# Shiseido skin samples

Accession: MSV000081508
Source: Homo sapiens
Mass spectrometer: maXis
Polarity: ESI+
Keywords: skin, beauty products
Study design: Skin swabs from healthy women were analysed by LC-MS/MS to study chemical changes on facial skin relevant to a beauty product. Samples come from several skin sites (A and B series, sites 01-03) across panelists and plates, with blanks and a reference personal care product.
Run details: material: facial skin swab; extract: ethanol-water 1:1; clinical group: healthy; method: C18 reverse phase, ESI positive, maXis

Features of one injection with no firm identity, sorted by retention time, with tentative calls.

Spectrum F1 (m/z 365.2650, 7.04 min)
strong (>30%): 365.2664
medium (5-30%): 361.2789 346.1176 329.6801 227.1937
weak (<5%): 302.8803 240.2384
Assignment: Composition C20H38NaO4+; not identified further. This ion alone may not settle the call.

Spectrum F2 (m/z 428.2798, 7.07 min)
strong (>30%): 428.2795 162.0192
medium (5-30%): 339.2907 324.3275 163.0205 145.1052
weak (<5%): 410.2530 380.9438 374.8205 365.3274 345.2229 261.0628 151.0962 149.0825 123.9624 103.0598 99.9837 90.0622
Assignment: Best ion formula, uncertain: C21H43NNaO4S+.

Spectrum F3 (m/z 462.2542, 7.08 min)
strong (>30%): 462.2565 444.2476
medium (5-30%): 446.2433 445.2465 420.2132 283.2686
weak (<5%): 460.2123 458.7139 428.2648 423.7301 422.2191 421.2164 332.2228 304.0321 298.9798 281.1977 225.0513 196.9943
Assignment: Ranked ion formulas (unconfirmed): C20H42NNaO7P+ (score 0.13, explains 58%). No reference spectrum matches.

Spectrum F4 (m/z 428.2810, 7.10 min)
strong (>30%): 428.2807 [C21H43NNaO4S+ precursor] 162.0202
medium (5-30%): 324.3238 [C21H42NO+ loss of HNaO3S]
weak (<5%): 417.7086 326.3384 224.2024 164.0208 163.0200 119.0842 87.0445
Assignment: Best ion formula, uncertain: C21H43NNaO4S+. (p = 0.70).
Ranked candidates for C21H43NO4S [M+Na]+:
  2-[methyl(octadecanoyl)amino]ethanesulfonic acid, CCCCCCCCCCCCCCCCCC(=O)N(C)CCS(=O)(=O)O 0.51
  something else 0.49

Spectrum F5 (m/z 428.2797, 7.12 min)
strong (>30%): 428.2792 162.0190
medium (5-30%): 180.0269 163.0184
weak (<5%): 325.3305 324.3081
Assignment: Best ion formula, uncertain: C21H43NNaO4S+. This ion alone may not settle the call.

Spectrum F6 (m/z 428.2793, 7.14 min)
strong (>30%): 428.2807 [C21H43NNaO4S+ precursor] 162.0197
weak (<5%): 325.3319 324.3229 [C21H42NO+ loss of HNaO3S] 164.0131 163.0252
Assignment: Tentatively 2-[methyl(octadecanoyl)amino]ethanesulfonic acid, CCCCCCCCCCCCCCCCCC(=O)N(C)CCS(=O)(=O)O or a related isomer (C21H43NO4S, [M+Na]+). (p = 0.50).
Ranked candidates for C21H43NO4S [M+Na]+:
  2-[methyl(octadecanoyl)amino]ethanesulfonic acid, CCCCCCCCCCCCCCCCCC(=O)N(C)CCS(=O)(=O)O 0.50
  something else 0.50

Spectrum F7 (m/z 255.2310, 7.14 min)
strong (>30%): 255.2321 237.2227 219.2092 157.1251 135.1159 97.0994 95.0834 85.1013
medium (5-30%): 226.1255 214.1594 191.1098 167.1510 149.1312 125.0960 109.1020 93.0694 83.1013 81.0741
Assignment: Ion C16H31O2+, likely [M+H]+ of C16H30O2; structure open.

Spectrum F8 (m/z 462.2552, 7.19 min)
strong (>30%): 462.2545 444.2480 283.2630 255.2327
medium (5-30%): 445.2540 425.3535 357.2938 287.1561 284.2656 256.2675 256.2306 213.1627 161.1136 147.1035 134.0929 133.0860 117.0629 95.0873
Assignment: Mass differences fit H2O to 444.2480. By mass alone: 95.0873 C7H11+. No confident formula. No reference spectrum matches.
